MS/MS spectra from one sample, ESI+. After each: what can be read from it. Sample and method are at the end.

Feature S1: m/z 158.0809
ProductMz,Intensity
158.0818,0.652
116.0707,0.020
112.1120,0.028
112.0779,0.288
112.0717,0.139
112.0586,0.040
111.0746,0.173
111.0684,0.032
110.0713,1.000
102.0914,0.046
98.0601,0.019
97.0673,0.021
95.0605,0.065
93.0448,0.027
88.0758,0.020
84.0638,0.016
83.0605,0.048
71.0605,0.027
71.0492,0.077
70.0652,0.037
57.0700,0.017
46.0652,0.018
Ion formula probably C7H12NO3+. Possibly formed in the source. Collision energy 30.

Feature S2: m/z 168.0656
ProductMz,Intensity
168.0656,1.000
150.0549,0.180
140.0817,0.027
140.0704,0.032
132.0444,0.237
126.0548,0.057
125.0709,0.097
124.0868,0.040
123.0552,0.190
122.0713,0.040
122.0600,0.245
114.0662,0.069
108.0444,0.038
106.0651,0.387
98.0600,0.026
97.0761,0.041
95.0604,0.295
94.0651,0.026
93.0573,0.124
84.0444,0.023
Ion C8H10NO3+, likely [M+H]+ of C8H9NO3; structure open. Collision energy 30.
Assigned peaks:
- 84.0444 C4H6NO+ loss of C4H4O2
- 93.0573 C6H7N+•
- 94.0651 C6H8N+ loss of C2H2O3
- 98.0600 C5H8NO+ loss of C3H2O2
- 106.0651 C7H8N+ loss of CH2O3
- 108.0444 C6H6NO+ loss of C2H4O2
- 122.0600 C7H8NO+ loss of CH2O2
- 126.0548 C6H8NO2+ loss of C2H2O
- 132.0444 C8H6NO+ loss of 2 H2O
- 140.0704 C7H10NO2+ loss of CO
- 150.0549 C8H8NO2+ loss of H2O
- 168.0656 C8H10NO3+ precursor

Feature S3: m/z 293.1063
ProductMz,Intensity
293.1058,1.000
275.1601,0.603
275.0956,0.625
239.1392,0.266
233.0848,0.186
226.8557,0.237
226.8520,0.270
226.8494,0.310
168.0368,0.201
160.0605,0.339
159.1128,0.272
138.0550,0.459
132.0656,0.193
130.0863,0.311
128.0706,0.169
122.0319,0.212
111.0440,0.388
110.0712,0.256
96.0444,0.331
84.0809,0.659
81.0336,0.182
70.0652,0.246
The ion is C11H18NO8+. What was isolated is the M+1 isotope of that ion. Collision energy 30.

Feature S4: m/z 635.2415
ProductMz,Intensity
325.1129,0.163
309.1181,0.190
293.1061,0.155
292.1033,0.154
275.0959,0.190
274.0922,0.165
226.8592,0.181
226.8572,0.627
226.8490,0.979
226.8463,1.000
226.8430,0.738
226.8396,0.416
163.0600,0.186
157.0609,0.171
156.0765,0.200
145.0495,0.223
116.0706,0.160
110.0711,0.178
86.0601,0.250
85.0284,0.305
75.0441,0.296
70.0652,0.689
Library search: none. No confident formula. By mass alone: 163.0600 C6H11O5+, 157.0609 C6H9N2O3+, 156.0765 C6H10N3O2+, 145.0495 C6H9O4+, 116.0706 C5H10NO2+, 110.0711 C5H8N3+, 86.0601 C4H8NO+, 85.0284 C4H5O2+, 75.0441 C3H7O2+, 70.0652 C4H8N+. Collision energy 30.

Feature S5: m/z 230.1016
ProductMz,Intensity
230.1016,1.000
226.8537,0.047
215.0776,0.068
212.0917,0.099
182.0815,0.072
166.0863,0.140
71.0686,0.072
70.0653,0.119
Ion formula probably C10H16NO5+. Another ion of the same compound would help confirm this. Collision energy 30.
Assigned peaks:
- 70.0653 C4H8N+
- 166.0863 C9H12NO2+ loss of CH2O2 + H2O
- 182.0815 C9H12NO3+ loss of CH4O2
- 212.0917 C10H14NO4+ loss of H2O
- 230.1016 C10H16NO5+ precursor

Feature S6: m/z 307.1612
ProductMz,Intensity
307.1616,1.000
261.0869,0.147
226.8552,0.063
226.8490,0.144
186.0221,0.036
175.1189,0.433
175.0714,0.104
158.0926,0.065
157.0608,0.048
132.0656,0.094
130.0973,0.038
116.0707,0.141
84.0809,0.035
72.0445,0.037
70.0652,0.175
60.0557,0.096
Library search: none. No confident formula. Neutral losses: C5H8O4 to 175.1189. By mass alone: 158.0926 C6H12N3O2+, 157.0608 C6H9N2O3+, 132.0656 C5H10NO3+, 130.0973 C5H12N3O+, 116.0707 C5H10NO2+, 84.0809 C5H10N+, 72.0445 C3H6NO+, 70.0652 C4H8N+. Collision energy 30.

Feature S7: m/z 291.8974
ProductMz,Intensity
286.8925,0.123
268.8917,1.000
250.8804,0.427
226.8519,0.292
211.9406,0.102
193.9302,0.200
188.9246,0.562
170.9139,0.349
Reads as inorganic or metal-containing ion. Collision energy 30.

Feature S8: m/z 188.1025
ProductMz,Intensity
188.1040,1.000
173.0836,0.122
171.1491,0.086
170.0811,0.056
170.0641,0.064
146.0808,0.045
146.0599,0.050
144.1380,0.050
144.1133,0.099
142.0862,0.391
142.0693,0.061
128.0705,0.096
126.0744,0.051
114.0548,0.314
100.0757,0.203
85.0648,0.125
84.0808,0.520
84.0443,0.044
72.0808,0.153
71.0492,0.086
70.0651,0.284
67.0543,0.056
Ion formula probably C7H14N3O3+. Another ion of the same compound would help confirm this. Collision energy 30.
Assigned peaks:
- 67.0543 C5H7+
- 70.0651 C4H8N+
- 71.0492 C4H7O+
- 72.0808 C4H10N+
- 84.0443 C4H6NO+
- 84.0808 C5H10N+
- 85.0648 C5H9O+
- 100.0757 C5H10NO+ loss of C2H4N2O2
- 114.0548 C5H8NO2+ loss of C2H6N2O
- 128.0705 C6H10NO2+ loss of CH4N2O
- 144.1133 C6H14N3O+ loss of CO2
- 146.0808 C6H12NO3+ loss of CH2N2
- 188.1040 C7H14N3O3+ precursor

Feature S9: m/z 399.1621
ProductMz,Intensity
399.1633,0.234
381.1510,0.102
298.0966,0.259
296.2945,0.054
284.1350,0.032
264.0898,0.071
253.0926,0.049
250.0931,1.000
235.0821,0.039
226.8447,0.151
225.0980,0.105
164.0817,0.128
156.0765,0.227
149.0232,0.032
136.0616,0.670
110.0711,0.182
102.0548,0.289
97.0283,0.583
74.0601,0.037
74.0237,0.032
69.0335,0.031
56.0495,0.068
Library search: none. Ranked ion formulas (unconfirmed): C15H23N6O7+ 0.74. If right, neutral C15H22N6O7, [M+H]+. Under C15H23N6O7+: assigned ions: 381.1510 C15H21N6O6+, 253.0926 C10H13N4O4+, 250.0931 C10H12N5O3+, 225.0980 C9H13N4O3+, 164.0817 C8H10N3O+, 156.0765 C6H10N3O2+, 136.0616 C5H6N5+, 110.0711 C5H8N3+, 102.0548 C4H8NO2+, 97.0283 C5H5O2+, 56.0495 C3H6N+. Neutral losses: H2O to 381.1510. Collision energy 30.

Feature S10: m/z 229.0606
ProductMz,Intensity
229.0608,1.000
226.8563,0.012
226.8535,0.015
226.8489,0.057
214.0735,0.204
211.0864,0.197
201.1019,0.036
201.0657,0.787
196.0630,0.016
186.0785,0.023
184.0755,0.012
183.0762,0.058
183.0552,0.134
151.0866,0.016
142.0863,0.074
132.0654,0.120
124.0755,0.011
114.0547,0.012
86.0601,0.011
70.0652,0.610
Ion C12H9N2O3+, likely [M+H]+ of C12H8N2O3; structure open. Collision energy 30.

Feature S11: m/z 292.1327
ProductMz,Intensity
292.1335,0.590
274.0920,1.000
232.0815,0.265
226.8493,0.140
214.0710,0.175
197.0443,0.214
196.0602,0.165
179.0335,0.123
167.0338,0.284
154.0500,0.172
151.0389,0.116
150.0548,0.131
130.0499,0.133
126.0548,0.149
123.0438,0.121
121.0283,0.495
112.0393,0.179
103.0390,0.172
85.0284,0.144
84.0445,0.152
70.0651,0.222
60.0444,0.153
The ion is C10H19N4O6+. What was isolated is the M+1 isotope of that ion. Collision energy 30.

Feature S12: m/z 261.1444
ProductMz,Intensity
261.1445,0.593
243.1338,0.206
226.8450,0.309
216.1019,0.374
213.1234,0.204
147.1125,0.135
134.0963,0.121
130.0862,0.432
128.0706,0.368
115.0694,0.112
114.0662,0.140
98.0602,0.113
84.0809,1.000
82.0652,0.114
Ion C11H21N2O5+, likely [M+H]+ of C11H20N2O5; structure open. Likely class: Carboxylic acids and derivatives. Collision energy 30.
Assigned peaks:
- 82.0652 C5H8N+
- 84.0809 C5H10N+
- 98.0602 C5H8NO+
- 128.0706 C6H10NO2+
- 130.0862 C6H12NO2+
- 134.0963 C9H12N+
- 147.1125 C6H15N2O2+
- 213.1234 C10H17N2O3+ loss of CH4O2
- 243.1338 C11H19N2O4+ loss of H2O
- 261.1445 C11H21N2O5+ precursor
Ranked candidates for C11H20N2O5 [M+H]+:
- 6-amino-2-(4-carboxybutanoylamino)hexanoic acid, NCCCCC(NC(=O)CCCC(=O)O)C(=O)O (0.28)
- 2-amino-6-(4-carboxybutanoylamino)hexanoic acid, NC(CCCCNC(=O)CCCC(=O)O)C(=O)O (0.13)
- something else (0.59)

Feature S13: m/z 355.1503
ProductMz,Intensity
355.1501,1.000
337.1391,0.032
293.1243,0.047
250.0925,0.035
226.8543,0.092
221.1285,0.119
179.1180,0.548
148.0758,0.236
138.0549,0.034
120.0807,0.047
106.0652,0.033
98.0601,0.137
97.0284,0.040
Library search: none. Ranked ion formulas (unconfirmed): C16H23N2O7+ 0.77. If right, neutral C16H22N2O7, [M+H]+. Under C16H23N2O7+: peaks explained: 337.1391 C16H21N2O6+, 250.0925 C9H16NO7+, 221.1285 C12H17N2O2+, 179.1180 C10H15N2O+, 148.0758 C9H10NO+, 138.0549 C7H8NO2+, 120.0807 C8H10N+, 106.0652 C7H8N+, 98.0601 C5H8NO+, 97.0284 C5H5O2+. Neutral losses: C6H8O6 to 179.1180. Collision energy 30.

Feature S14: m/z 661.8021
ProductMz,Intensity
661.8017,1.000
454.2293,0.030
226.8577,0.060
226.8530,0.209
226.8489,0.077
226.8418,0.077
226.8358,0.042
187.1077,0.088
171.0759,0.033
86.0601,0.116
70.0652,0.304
Reads as inorganic or metal-containing ion. Collision energy 30.

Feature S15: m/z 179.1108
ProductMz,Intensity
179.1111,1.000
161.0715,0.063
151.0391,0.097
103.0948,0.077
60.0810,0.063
Ion formula probably C7H16NO4+. What was isolated is the M+1 isotope of that ion. Collision energy 30.

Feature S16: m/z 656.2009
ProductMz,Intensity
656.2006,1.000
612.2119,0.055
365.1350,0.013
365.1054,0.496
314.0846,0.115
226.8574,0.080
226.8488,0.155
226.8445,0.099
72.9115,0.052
[M+Na]+ of C23H39NO19; probably Glycan 3'-Sialyllactose, CC(=O)NC1C(O)CC(OC2C(O)C(CO)OC(OC3C(CO)OC(O)C(O)C3O)C2O)(C(=O)O)OC1C(O)C(O)CO or a near isomer. Collision energy 30.
Assigned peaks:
- 314.0846 C11H17NNaO8+
- 365.1054 C12H22NaO11+
- 612.2119 C22H39NNaO17+ loss of CO2
- 656.2006 C23H39NNaO19+ precursor
Ranked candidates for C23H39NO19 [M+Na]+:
- CC(=O)NC1C(O)CC(OC2C(O)C(CO)OC(OCC3OC(O)C(O)C(O)C3O)C2O)(C(=O)O)OC1C(O)C(O)CO (0.11)
- 3'-Sialyllactose, CC(=O)NC1C(O)CC(OC2C(O)C(CO)OC(OC(C(O)CO)C(O)C(O)C=O)C2O)(C(=O)O)OC1C(O)C(O)CO (0.10)
- Glycan 3'-Sialyllactose, CC(=O)NC1C(O)CC(OC2C(O)C(CO)OC(OC3C(CO)OC(O)C(O)C3O)C2O)(C(=O)O)OC1C(O)C(O)CO (0.10)
- Glycan 6'-Sialyllactose, CC(=O)NC1C(O)CC(OCC2OC(OC3C(CO)OC(O)C(O)C3O)C(O)C(O)C2O)(C(=O)O)OC1C(O)C(O)CO (0.08)
- CC(=O)NC1C(O)CC(OC2C(O)C(CO)OC(OC3C(O)C(O)OC(CO)C3O)C2O)(C(=O)O)OC1C(O)C(O)CO (0.06)
- something else (0.55)

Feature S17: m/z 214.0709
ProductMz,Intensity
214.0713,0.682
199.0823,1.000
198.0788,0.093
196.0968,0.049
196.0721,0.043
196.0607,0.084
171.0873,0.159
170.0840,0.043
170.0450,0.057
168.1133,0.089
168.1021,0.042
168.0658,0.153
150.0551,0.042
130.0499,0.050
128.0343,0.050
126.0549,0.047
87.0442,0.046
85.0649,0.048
Ion formula probably C9H12NO5+. Collision energy 30.

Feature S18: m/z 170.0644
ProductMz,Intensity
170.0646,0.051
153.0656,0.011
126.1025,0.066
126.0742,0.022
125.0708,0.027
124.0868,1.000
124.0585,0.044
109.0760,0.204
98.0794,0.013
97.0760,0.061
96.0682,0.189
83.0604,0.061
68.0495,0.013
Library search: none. No confident formula. Collision energy 30.

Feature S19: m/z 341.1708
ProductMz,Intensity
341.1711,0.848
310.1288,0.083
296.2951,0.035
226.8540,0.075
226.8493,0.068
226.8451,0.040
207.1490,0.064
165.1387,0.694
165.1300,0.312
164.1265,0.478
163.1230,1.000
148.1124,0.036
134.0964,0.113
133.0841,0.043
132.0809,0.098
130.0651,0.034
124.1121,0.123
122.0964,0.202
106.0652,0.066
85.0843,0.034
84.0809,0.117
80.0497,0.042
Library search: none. Ranked ion formulas (unconfirmed): C17H21N6O2+ 0.29. Neutral losses: C6H8O6 to 165.1387. By mass alone: 165.1387 C10H17N2+, 163.1230 C10H15N2+, 134.0964 C9H12N+, 132.0809 C9H10N+, 124.1121 C8H14N+, 122.0964 C8H12N+, 106.0652 C7H8N+, 84.0809 C5H10N+. Collision energy 30.

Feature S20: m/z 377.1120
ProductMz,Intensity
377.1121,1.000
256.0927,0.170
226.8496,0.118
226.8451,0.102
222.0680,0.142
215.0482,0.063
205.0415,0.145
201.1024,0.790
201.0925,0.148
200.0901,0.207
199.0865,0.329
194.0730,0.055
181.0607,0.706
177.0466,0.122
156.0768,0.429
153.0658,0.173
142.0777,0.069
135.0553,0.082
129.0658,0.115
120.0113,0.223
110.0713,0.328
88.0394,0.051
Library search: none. No confident formula. By mass alone: 156.0768 C6H10N3O2+, 153.0658 C7H9N2O2+, 129.0658 C5H9N2O2+, 110.0713 C5H8N3+, 88.0394 C3H6NO2+. Collision energy 30.

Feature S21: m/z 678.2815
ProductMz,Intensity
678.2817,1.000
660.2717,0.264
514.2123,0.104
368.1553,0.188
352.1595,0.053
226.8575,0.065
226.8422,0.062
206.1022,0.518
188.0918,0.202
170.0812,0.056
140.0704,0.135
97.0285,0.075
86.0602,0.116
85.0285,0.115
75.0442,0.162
Ion C26H48NO19+, likely [M+H]+ of C26H47NO19; structure open. Likely class: Fatty Acyls. Collision energy 30.
Assigned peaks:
- 75.0442 C3H7O2+
- 85.0285 C4H5O2+
- 86.0602 C4H8NO+
- 97.0285 C5H5O2+
- 140.0704 C7H10NO2+
- 170.0812 C8H12NO3+
- 188.0918 C8H14NO4+
- 206.1022 C8H16NO5+
- 352.1595 C14H26NO9+
- 368.1553 C14H26NO10+
- 514.2123 C20H36NO14+
- 660.2717 C26H46NO18+ loss of H2O
- 678.2817 C26H48NO19+ precursor
Ranked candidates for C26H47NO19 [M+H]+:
- CC(=O)NC(CO)C(OC1OC(C)C(O)C(O)C1O)C(OC1OC(CO)C(O)C(O)C1OC1OC(C)C(O)C(O)C1O)C(O)CO (0.09)
- CC(=O)NC(CO)C(OC1OC(CO)C(O)C(O)C1OC1OC(C)C(O)C(O)C1O)C(OC1OC(C)C(O)C(O)C1O)C(O)CO (0.05)
- something else (0.86)

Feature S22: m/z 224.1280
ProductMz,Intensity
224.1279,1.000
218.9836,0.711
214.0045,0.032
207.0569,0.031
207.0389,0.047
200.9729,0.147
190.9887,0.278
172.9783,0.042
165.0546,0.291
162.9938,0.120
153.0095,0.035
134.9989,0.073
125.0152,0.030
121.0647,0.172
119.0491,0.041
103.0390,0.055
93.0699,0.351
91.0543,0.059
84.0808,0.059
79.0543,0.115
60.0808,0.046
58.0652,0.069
Ion formula probably C12H18NO3+. Collision energy 30.
